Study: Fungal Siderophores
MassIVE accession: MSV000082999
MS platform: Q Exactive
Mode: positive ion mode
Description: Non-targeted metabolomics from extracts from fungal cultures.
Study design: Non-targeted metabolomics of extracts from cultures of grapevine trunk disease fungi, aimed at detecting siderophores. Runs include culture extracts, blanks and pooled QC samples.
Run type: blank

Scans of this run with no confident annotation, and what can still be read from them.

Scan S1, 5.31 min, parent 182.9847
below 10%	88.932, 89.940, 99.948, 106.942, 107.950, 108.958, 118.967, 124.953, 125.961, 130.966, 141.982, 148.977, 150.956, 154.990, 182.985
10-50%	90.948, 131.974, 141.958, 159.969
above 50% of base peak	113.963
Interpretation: Reads as inorganic or metal-containing ion.

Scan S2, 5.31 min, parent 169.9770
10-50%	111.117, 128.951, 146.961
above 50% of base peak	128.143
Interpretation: Reads as inorganic or metal-containing ion.

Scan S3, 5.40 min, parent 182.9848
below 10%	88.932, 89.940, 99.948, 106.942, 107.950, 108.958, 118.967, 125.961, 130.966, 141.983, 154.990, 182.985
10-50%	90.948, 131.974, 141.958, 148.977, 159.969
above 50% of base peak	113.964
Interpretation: Reads as inorganic or metal-containing ion.

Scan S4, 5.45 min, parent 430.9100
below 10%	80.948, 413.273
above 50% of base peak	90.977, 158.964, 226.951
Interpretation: Reads as inorganic or metal-containing ion.

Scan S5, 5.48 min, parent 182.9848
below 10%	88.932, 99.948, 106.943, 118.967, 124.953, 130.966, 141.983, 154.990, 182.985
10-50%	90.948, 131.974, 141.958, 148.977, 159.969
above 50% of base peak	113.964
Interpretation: Reads as inorganic or metal-containing ion.

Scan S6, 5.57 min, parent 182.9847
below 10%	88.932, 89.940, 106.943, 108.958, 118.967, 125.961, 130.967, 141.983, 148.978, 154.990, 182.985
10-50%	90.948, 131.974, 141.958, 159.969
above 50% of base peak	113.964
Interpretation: Reads as inorganic or metal-containing ion.

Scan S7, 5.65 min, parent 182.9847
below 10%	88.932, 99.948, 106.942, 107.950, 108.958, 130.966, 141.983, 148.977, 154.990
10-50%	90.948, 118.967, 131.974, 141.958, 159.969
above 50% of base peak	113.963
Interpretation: Reads as inorganic or metal-containing ion.

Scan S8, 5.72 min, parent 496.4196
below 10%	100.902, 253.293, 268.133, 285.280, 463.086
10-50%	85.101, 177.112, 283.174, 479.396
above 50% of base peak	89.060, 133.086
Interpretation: Tentatively 3,6,9,12,15,18-Hexaoxadotriacontan-1-ol, CCCCCCCCCCCCCCOCCOCCOCCOCCOCCOCCO or a related isomer (C26H54O7, [M+NH4]+). Likely class: Organooxygen compounds.
Assigned peaks: m/z 85.101 C6H13+; m/z 283.174 C12H27O7+; m/z 479.396 C26H55O7+ (NH3 lost)
Chance of each structure for C26H54O7 [M+NH4]+: 58% 3,6,9,12,15,18-Hexaoxadotriacontan-1-ol, CCCCCCCCCCCCCCOCCOCCOCCOCCOCCOCCO; 42% none of these

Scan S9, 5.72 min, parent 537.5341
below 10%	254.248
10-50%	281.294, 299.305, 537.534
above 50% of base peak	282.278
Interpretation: [M+H]+ of C34H68N2O2; probably N-[2-(hexadecanoylamino)ethyl]hexadecanamide, CCCCCCCCCCCCCCCC(=O)NCCNC(=O)CCCCCCCCCCCCCCC or a near isomer. Likely class: Fatty Acyls.
Assigned peaks: m/z 281.294 C18H37N2+; m/z 282.278 C18H36NO+; m/z 299.305 C18H39N2O+; m/z 537.534 C34H69N2O2+ precursor
Chance of each structure for C34H68N2O2 [M+H]+: 73% N-[2-(hexadecanoylamino)ethyl]hexadecanamide, CCCCCCCCCCCCCCCC(=O)NCCNC(=O)CCCCCCCCCCCCCCC; 4% 2-hexyl-N-[2-(2-hexyldecanoylamino)ethyl]decanamide, CCCCCCCCC(CCCCCC)C(=O)NCCNC(=O)C(CCCCCC)CCCCCCCC; 23% none of these

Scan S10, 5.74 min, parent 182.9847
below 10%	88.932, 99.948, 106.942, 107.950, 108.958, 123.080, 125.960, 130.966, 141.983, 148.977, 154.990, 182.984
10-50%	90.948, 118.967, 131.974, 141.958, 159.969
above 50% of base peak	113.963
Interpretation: Reads as inorganic or metal-containing ion.

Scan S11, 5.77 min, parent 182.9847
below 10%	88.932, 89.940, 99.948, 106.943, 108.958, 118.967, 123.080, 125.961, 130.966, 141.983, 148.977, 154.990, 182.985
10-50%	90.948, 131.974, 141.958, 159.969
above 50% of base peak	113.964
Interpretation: Reads as inorganic or metal-containing ion.

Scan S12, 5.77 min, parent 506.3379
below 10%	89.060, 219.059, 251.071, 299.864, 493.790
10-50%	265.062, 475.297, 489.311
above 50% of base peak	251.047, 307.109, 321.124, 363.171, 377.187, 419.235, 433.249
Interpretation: [M+NH4]+ of C29H45O4P; best candidate, uncertain: bis(2,4-ditert-butylphenyl) methyl phosphate, COP(=O)(Oc1ccc(C(C)(C)C)cc1C(C)(C)C)Oc1ccc(C(C)(C)C)cc1C(C)(C)C. A better scan would help confirm this.
Assigned peaks: m/z 251.047 C12H12O4P+; m/z 265.062 C13H14O4P+; m/z 307.109 C16H20O4P+; m/z 321.124 C17H22O4P+; m/z 363.171 C20H28O4P+; m/z 377.187 C21H30O4P+; m/z 419.235 C24H36O4P+ (C5H13N lost); m/z 433.249 C25H38O4P+ (C4H11N lost); m/z 475.297 C28H44O4P+ (CH5N lost); m/z 489.311 C29H46O4P+ (NH3 lost)
Chance of each structure for C29H45O4P [M+NH4]+: 55% bis(2,4-ditert-butylphenyl) methyl phosphate, COP(=O)(Oc1ccc(C(C)(C)C)cc1C(C)(C)C)Oc1ccc(C(C)(C)C)cc1C(C)(C)C; 45% none of these

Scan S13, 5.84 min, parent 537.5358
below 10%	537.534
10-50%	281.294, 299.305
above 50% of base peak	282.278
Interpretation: [M+H]+ of C34H68N2O2; probably N-[2-(hexadecanoylamino)ethyl]hexadecanamide, CCCCCCCCCCCCCCCC(=O)NCCNC(=O)CCCCCCCCCCCCCCC or a near isomer. Likely class: Fatty Acyls.
Assigned peaks: m/z 281.294 C18H37N2+; m/z 282.278 C18H36NO+; m/z 299.305 C18H39N2O+; m/z 537.534 C34H69N2O2+ precursor
Chance of each structure for C34H68N2O2 [M+H]+: 73% N-[2-(hexadecanoylamino)ethyl]hexadecanamide, CCCCCCCCCCCCCCCC(=O)NCCNC(=O)CCCCCCCCCCCCCCC; 4% 2-hexyl-N-[2-(2-hexyldecanoylamino)ethyl]decanamide, CCCCCCCCC(CCCCCC)C(=O)NCCNC(=O)C(CCCCCC)CCCCCCCC; 23% none of these

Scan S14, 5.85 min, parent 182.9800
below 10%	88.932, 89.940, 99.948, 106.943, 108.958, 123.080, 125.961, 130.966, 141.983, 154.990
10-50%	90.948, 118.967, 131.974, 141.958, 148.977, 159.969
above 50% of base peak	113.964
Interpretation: Reads as inorganic or metal-containing ion.

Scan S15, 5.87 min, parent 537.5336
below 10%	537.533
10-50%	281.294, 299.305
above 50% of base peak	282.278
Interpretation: [M+H]+ of C34H68N2O2; probably N-[2-(hexadecanoylamino)ethyl]hexadecanamide, CCCCCCCCCCCCCCCC(=O)NCCNC(=O)CCCCCCCCCCCCCCC or a near isomer. Likely class: Fatty Acyls.
Assigned peaks: m/z 281.294 C18H37N2+; m/z 282.278 C18H36NO+; m/z 299.305 C18H39N2O+; m/z 537.533 C34H69N2O2+ precursor
Chance of each structure for C34H68N2O2 [M+H]+: 73% N-[2-(hexadecanoylamino)ethyl]hexadecanamide, CCCCCCCCCCCCCCCC(=O)NCCNC(=O)CCCCCCCCCCCCCCC; 4% 2-hexyl-N-[2-(2-hexyldecanoylamino)ethyl]decanamide, CCCCCCCCC(CCCCCC)C(=O)NCCNC(=O)C(CCCCCC)CCCCCCCC; 23% none of these
